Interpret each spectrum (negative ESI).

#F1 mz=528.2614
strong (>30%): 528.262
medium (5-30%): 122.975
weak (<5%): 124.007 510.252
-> Tentative composition C26H42NO8S-. Class: Steroids and steroid derivatives. tR 247 s. Energy setting: 30.
Structure candidates for C26H43NO8S [M-H]-, most likely first: CC(C=CC(=O)NCCS(=O)(=O)O)C1CCC2C3C(O)C(O)C4CC(O)CCC4(C)C3CC(O)C12C 30% | not listed 70%
Peak assignments: m/z 528.262 C26H42NO8S- (precursor) | m/z 510.252 C26H40NO7S- loss of H2O | m/z 124.007 C2H6NO3S- | m/z 122.975 C2H3O4S-

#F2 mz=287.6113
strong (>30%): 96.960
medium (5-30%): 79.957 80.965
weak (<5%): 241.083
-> Reads as multiply charged ion. This ion alone may not settle the call. tR 247 s. Energy setting: 30.

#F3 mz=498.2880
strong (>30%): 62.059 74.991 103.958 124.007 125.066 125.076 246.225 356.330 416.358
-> Tentative composition C26H44NO6S-. A better scan would help confirm this. Some main peaks are unassigned, so the spectrum may be mixed. tR 247 s. Energy setting: 30.

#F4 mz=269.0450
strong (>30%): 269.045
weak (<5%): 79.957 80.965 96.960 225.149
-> Composition C15H9O5-; not identified further. May be an in-source fragment. tR 247 s. Energy setting: 30.

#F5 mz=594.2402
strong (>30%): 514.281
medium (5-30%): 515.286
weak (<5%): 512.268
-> Ion C26H44NO10S2-, likely [M-H]- of C26H45NO10S2; structure open. tR 247 s. Energy setting: 30.

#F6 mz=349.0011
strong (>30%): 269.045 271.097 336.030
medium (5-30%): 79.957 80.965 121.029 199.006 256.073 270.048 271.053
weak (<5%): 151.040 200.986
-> Ion C15H9O8S-, likely [M-H]- of C15H10O8S; structure open. Some main peaks are unassigned, so the spectrum may be mixed. tR 248 s. Energy setting: 30.

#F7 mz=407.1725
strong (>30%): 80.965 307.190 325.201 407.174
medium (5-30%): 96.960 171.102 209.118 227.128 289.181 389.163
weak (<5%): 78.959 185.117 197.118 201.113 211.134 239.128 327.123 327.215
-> Ion C18H31O8S-, likely [M-H]- of C18H32O8S; structure open. tR 248 s. Energy setting: 30.
Peak assignments: m/z 407.174 C18H31O8S- (precursor) | m/z 389.163 C18H29O7S- loss of H2O | m/z 325.201 C18H29O5- loss of H2O3S | m/z 307.190 C18H27O4- loss of H4O4S | m/z 239.128 C13H19O4- | m/z 227.128 C12H19O4- | m/z 211.134 C12H19O3- | m/z 209.118 C12H17O3- | m/z 201.113 C10H17O4- | m/z 197.118 C11H17O3- | m/z 185.117 C10H17O3- | m/z 171.102 C9H15O3- | m/z 96.960 HO4S- | m/z 80.965 HO3S-

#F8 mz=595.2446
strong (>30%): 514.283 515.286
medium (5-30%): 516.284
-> Ion C26H44NO10S2-, likely [M-H]- of C26H45NO10S2; structure open. Class: Steroids and steroid derivatives. What was isolated is the M+1 isotope of that ion. tR 248 s. Energy setting: 30.

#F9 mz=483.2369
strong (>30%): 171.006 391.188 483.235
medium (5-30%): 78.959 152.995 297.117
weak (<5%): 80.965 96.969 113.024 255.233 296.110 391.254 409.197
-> Ion C21H40O10P-, likely [M-H]- of C21H41O10P; structure open. tR 248 s. Energy setting: 30.
Peak assignments: m/z 483.235 C21H40O10P- (precursor) | m/z 391.188 C18H32O7P- loss of C3H8O3 | m/z 255.233 C16H31O2- | m/z 171.006 C3H8O6P- | m/z 152.995 C3H6O5P- | m/z 78.959 O3P-

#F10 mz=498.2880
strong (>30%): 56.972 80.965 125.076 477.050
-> Tentative composition C26H44NO6S-. Some main peaks are unassigned, so the spectrum may be mixed. tR 248 s. Energy setting: 30.

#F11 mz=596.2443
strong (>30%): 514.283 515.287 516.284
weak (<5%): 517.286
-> Tentative composition C26H44NO10S2-. What was isolated is the M+2 isotope of that ion. tR 249 s. Energy setting: 30.

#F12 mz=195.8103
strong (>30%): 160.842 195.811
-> Reads as inorganic or metal-containing ion. A better scan would help confirm this. tR 249 s. Energy setting: 30.

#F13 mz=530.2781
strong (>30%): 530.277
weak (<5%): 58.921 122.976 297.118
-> Tentative composition C26H44NO8S-. A better scan would help confirm this. tR 249 s. Energy setting: 30.

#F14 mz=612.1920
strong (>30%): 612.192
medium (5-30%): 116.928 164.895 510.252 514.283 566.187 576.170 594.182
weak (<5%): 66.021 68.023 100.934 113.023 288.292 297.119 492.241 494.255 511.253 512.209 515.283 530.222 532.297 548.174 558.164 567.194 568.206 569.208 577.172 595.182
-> Neutral losses: H2O to 594.182, 2 H2O to 576.170, CH2O2 to 566.187. No formula scored well. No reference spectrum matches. tR 249 s. Energy setting: 30.

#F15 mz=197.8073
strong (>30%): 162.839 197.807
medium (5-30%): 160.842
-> Reads as inorganic or metal-containing ion. A better scan would help confirm this. tR 250 s. Energy setting: 30.

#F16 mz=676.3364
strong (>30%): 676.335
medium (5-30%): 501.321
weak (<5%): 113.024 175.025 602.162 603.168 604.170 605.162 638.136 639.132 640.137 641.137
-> Small ions: 113.024 C5H5O3-. Commonly read as 113.024 (hexuronic acid or hexose fragment), though other structures fit. Tentative formulas, best first: C32H56NO10P2-, score 0.21. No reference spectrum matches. tR 250 s. Energy setting: 30.

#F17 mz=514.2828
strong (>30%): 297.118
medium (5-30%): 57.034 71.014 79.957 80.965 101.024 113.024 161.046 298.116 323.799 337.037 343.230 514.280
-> Tentative composition C26H44NO7S-. A better scan would help confirm this. tR 250 s. Energy setting: 30.

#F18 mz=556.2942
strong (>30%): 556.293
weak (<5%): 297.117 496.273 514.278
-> Tentative composition C28H46NO8S-. A better scan would help confirm this. tR 250 s. Energy setting: 30.

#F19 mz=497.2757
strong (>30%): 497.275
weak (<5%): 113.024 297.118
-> Tentative composition C26H41O9-. This ion alone may not settle the call. tR 251 s. Energy setting: 30.
Peak assignments: m/z 497.275 C26H41O9- (precursor) | m/z 297.118 C11H21O9- | m/z 113.024 C5H5O3-

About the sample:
Organism: Mus musculus
Mass spectrometer: Thermo Orbitrap Exploris 120
This injection: strain: C57BL/6J; material: ileal contents; time: 8 weeks; dose: 12 mg/kg; treatment: sodium fluoride (gavage); extract: 80% methanol-water
Data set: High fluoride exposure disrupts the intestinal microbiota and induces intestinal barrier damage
